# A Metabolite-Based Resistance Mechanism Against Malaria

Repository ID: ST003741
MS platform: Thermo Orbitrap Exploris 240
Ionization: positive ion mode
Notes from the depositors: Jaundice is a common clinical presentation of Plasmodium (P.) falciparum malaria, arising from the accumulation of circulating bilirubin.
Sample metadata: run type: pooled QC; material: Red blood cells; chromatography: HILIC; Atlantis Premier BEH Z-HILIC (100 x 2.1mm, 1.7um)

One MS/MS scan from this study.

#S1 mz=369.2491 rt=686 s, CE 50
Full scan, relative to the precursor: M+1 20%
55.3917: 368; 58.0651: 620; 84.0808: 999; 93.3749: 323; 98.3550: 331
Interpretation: Ion formula probably C18H33N4O4+. This scan alone may not settle the call.
Annotated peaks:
  m/z 84.0808 C5H10N+
  m/z 58.0651 C3H8N+
